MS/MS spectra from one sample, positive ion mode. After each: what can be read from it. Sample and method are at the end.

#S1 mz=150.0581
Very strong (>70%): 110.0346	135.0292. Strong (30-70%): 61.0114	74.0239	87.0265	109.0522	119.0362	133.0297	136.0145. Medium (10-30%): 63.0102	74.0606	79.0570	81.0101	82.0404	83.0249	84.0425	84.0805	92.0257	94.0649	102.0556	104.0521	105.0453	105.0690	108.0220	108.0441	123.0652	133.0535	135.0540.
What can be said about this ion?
Ion formula probably C5H12NO2S+. Observed at 0.3 min.

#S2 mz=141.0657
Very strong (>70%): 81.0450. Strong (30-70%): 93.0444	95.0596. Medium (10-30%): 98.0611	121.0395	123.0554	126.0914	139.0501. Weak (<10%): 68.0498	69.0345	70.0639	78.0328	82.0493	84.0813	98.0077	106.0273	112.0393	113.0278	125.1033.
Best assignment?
[M+H]+ of C6H8N2O2; best candidate, uncertain: imidazole propionate, O=C(O)CCc1c[nH]cn1. Estimated probability 0.65. Observed at 0.3 min.
Candidates for C6H8N2O2 [M+H]+, with the chance of each: imidazole propionate, O=C(O)CCc1c[nH]cn1 (65%); none of these (35%)
Assigned peaks: 123.0554 C6H7N2O+; 95.0596 C5H7N2+; 93.0444 C5H5N2+; 81.0450 C4H5N2+; 68.0498 C4H6N+

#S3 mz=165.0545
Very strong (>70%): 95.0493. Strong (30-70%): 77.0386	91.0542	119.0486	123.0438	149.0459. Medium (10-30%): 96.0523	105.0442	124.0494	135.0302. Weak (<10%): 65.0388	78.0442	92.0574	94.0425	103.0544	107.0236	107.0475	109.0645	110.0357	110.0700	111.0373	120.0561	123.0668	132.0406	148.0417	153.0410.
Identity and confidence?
Ion formula probably C9H9O3+. Estimated probability 0.78. Observed at 0.4 min.
Assigned peaks: 123.0438 C7H7O2+; 119.0486 C8H7O+; 109.0645 C7H9O+; 103.0544 C8H7+; 95.0493 C6H7O+; 91.0542 C7H7+; 77.0386 C6H5+; 65.0388 C5H5+

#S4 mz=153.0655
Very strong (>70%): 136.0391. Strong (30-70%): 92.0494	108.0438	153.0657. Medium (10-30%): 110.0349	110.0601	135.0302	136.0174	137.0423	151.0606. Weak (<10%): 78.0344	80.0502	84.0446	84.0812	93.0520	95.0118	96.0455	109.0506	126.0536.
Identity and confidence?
Likely N1-Methyl-2-pyridone-5-carboxamide, Cn1cc(C(N)=O)ccc1=O (C7H8N2O2, [M+H]+). This scan alone may not settle the call. Estimated probability 0.88. Observed at 0.4 min.
Candidates for C7H8N2O2 [M+H]+, with the chance of each: N1-Methyl-2-pyridone-5-carboxamide, Cn1cc(C(N)=O)ccc1=O (88%); none of these (12%)
Assigned peaks: 136.0391 C7H6NO2+; 110.0601 C6H8NO+; 108.0438 C6H6NO+; 95.0118 C5H3O2+; 92.0494 C6H6N+; 80.0502 C5H6N+; 78.0344 C5H4N+

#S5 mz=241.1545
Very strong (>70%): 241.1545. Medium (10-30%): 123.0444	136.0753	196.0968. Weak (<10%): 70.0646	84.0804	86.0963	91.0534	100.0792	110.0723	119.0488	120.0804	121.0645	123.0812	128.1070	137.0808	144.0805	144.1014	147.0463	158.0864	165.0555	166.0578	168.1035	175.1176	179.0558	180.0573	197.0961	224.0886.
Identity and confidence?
Ion formula probably C12H21N2O3+. Estimated probability 0.56. Observed at 0.5 min.
Assigned peaks: 241.1545 C12H21N2O3+ (precursor); 196.0968 C10H14NO3+; 144.1014 C7H14NO2+; 144.0805 C10H10N+; 136.0753 C8H10NO+; 128.1070 C7H14NO+; 123.0812 C8H11O+; 123.0444 C7H7O2+; 121.0645 C8H9O+; 120.0804 C8H10N+; 119.0488 C8H7O+; 91.0534 C7H7+; 86.0963 C5H12N+; 84.0804 C5H10N+; 70.0646 C4H8N+

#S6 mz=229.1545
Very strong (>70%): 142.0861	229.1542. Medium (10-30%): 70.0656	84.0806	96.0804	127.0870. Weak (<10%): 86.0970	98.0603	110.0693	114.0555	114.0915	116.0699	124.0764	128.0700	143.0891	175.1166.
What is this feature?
[M]+ of C11H21N2O3; best candidate, uncertain: Tmap, CC(C(=O)N1CCCC1C(=O)[O-])[N+](C)(C)C. Estimated probability 0.64. Observed at 0.5 min.
Candidates, with the chance of each: Tmap, CC(C(=O)N1CCCC1C(=O)[O-])[N+](C)(C)C as [M]+ (64%); C[N+](C)(C)CCC(=O)N1CCCC1C(=O)O as [M]+ (in silico) (3%); none of these (33%)
Assigned peaks: 229.1542 C11H21N2O3+ (precursor); 142.0861 C7H12NO2+; 128.0700 C6H10NO2+; 127.0870 C6H11N2O+; 124.0764 C7H10NO+; 116.0699 C5H10NO2+; 114.0915 C6H12NO+; 114.0555 C5H8NO2+; 98.0603 C5H8NO+; 96.0804 C6H10N+; 84.0806 C5H10N+; 70.0656 C4H8N+

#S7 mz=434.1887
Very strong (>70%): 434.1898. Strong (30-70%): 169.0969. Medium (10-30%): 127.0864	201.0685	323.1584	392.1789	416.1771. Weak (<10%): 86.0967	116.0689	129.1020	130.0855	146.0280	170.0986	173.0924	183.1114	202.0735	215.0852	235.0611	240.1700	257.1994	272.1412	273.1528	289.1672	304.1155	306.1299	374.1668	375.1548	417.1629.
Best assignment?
C17H32N5O4S2+; most likely C17H31N5O4S2 as [M+H]+. No structure assigned. This scan alone may not settle the call. Estimated probability 0.81. Observed at 0.5 min.
Assigned peaks: 434.1898 C17H32N5O4S2+ (precursor); 417.1629 C17H29N4O4S2+; 416.1771 C17H30N5O3S2+; 392.1789 C15H30N5O3S2+; 374.1668 C15H28N5O2S2+; 306.1299 C12H24N3O2S2+; 272.1412 C12H22N3O2S+; 240.1700 C12H22N3O2+; 201.0685 C8H13N2O2S+; 183.1114 C7H13N5O+•; 173.0924 C7H13N2O3+; 169.0969 C8H13N2O2+; 130.0855 C6H12NO2+; 129.1020 C6H13N2O+; 127.0864 C6H11N2O+; 86.0967 C5H12N+

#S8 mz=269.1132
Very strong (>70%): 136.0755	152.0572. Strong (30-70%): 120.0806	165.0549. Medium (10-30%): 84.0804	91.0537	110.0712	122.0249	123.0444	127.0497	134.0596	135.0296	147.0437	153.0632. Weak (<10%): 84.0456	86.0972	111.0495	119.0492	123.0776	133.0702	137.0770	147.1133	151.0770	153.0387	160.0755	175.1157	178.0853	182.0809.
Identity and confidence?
Tentatively Ser-Tyr, NC(CO)C(=O)NC(Cc1ccc(O)cc1)C(=O)O or a related isomer (C12H16N2O5, [M+H]+). Likely class: Carboxylic acids and derivatives. Estimated probability 0.56. Observed at 0.6 min.
Candidates for C12H16N2O5 [M+H]+, with the chance of each: Ser-Tyr, NC(CO)C(=O)NC(Cc1ccc(O)cc1)C(=O)O (56%); Tyrosyl-Serine, NC(Cc1ccc(O)cc1)C(=O)NC(CO)C(=O)O (4%); none of these (40%)
Assigned peaks: 182.0809 C9H12NO3+; 178.0853 C10H12NO2+; 165.0549 C9H9O3+; 160.0755 C10H10NO+; 152.0572 C7H8N2O2+•; 147.0437 C9H7O2+; 136.0755 C8H10NO+; 135.0296 C4H7O5+; 134.0596 C8H8NO+; 127.0497 C5H7N2O2+; 123.0444 C7H7O2+; 120.0806 C8H10N+; 119.0492 C8H7O+; 91.0537 C7H7+; 86.0972 C5H12N+; 84.0804 C5H10N+

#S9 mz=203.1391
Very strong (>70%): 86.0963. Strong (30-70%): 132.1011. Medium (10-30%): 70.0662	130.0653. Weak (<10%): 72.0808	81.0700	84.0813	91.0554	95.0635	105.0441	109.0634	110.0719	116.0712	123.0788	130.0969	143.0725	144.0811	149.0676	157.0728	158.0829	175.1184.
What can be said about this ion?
C9H19N2O3+; most likely C9H18N2O3 as [M+H]+. No structure assigned. Likely class: Carboxylic acids and derivatives. This scan alone may not settle the call. Estimated probability 0.75. Observed at 0.8 min.
Assigned peaks: 132.1011 C6H14NO2+; 116.0712 C5H10NO2+; 105.0441 C6H5N2+; 86.0963 C5H12N+; 84.0813 C5H10N+; 81.0700 C6H9+; 72.0808 C4H10N+

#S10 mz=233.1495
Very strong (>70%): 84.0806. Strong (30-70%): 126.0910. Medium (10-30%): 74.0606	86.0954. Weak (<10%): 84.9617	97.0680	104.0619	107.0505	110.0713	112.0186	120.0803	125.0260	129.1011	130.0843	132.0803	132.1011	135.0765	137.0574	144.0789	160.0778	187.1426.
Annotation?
C10H21N2O4+; most likely C10H20N2O4 as [M+H]+. No structure assigned. Estimated probability 0.82. Observed at 0.8 min.
Candidates for C10H20N2O4 [M+H]+, with the chance of each: CC(=O)NC(CCCCNCCO)C(=O)O (in silico) (7%); 2-(6-aminohexanoylamino)-3-hydroxybutanoic acid, CC(O)C(NC(=O)CCCCCN)C(=O)O (in silico) (3%); none of these (90%)
Assigned peaks: 132.1011 C6H14NO2+; 132.0803 C9H10N+; 129.1011 C6H13N2O+; 126.0910 C7H12NO+; 120.0803 C8H10N+; 86.0954 C5H12N+; 84.0806 C5H10N+; 74.0606 C3H8NO+

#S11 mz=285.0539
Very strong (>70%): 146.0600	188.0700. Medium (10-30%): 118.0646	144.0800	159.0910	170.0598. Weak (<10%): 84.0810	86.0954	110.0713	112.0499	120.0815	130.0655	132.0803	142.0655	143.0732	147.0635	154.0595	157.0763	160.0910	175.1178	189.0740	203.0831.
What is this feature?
Likely 3-(1H-indol-3-yl)-2-(sulfoamino)propanoic acid, O=C(O)C(Cc1c[nH]c2ccccc12)NS(=O)(=O)O (C11H12N2O5S, [M+H]+). Estimated probability 0.72. Observed at 0.9 min.
Candidates for C11H12N2O5S [M+H]+, with the chance of each: 3-(1H-indol-3-yl)-2-(sulfoamino)propanoic acid, O=C(O)C(Cc1c[nH]c2ccccc12)NS(=O)(=O)O (72%); none of these (28%)
Assigned peaks: 188.0700 C11H10NO2+ from *C(Cc1c[nH]c2ccccc12)C(=O)O; 159.0910 C10H11N2+ tryptophan immonium; 146.0600 C9H8NO+; 144.0800 C10H10N+; 142.0655 C10H8N+; 132.0803 C9H10N+ from *Cc1c[nH]c2ccccc12; 130.0655 C9H8N+ indolylmethyl (quinolinium); 120.0815 C8H10N+; 118.0646 C8H8N+ from *c1c[nH]c2ccccc12

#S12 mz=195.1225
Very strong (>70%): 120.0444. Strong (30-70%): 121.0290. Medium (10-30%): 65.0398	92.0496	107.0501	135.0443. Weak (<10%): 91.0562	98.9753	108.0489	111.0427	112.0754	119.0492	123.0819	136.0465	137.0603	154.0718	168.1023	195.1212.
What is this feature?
Low-mass fragments fit 92.0496 C6H6N+. Observed at 1.0 min.

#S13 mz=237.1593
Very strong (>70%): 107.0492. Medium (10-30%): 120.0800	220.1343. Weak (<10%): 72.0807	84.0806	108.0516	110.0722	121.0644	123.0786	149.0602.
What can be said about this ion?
Likely N-(4-aminobutyl)-3-(4-hydroxyphenyl)propanimidic acid, NCCCCNC(=O)CCc1ccc(O)cc1 (C13H20N2O2, [M+H]+). Estimated probability 0.73. Observed at 1.0 min.
Candidates for C13H20N2O2 [M+H]+, with the chance of each: N-(4-aminobutyl)-3-(4-hydroxyphenyl)propanimidic acid, NCCCCNC(=O)CCc1ccc(O)cc1 (73%); none of these (27%)
Assigned peaks: 149.0602 C9H9O2+ from *C(=O)CCc1ccc(O)cc1; 121.0644 C8H9O+ from *CCc1ccc(O)cc1; 120.0800 C8H10N+; 107.0492 C7H7O+ hydroxybenzyl; 72.0807 C4H10N+ from *CCCCN

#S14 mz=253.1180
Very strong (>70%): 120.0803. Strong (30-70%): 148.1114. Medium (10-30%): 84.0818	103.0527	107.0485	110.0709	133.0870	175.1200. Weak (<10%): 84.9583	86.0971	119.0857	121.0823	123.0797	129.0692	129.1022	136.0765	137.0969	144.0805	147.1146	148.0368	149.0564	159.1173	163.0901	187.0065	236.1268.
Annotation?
C12H17N2O4+; most likely C12H16N2O4 as [M+H]+. No structure assigned. This scan alone may not settle the call. Estimated probability 0.89. Observed at 1.1 min.
Assigned peaks: 148.1114 C10H14N+; 144.0805 C10H10N+; 129.1022 C6H13N2O+; 129.0692 C10H9+; 123.0797 C8H11O+; 120.0803 C8H10N+; 119.0857 C9H11+; 107.0485 C7H7O+; 86.0971 C5H12N+

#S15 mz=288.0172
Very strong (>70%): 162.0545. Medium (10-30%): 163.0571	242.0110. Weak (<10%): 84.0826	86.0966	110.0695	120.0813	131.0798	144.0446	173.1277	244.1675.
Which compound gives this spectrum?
C10H10NO7S+; most likely C10H9NO7S as [M+H]+. No structure assigned. This scan alone may not settle the call. Estimated probability 0.91. Observed at 1.5 min.
Candidates for C10H9NO7S [M+H]+, with the chance of each: O=C(O)CC1C(=O)Nc2ccc(OS(=O)(=O)O)cc21 (in silico) (12%); none of these (88%)
Assigned peaks: 242.0110 C9H8NO5S+; 162.0545 C9H8NO2+; 144.0446 C9H6NO+; 120.0813 C8H10N+

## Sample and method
Organism or sample type: Mus musculus
Mass spectrometer: maXis
Preparation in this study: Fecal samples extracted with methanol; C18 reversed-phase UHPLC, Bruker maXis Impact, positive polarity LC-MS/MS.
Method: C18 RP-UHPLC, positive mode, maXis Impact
Material: feces
Extract: methanol
Study: SEED Mouse Fecal
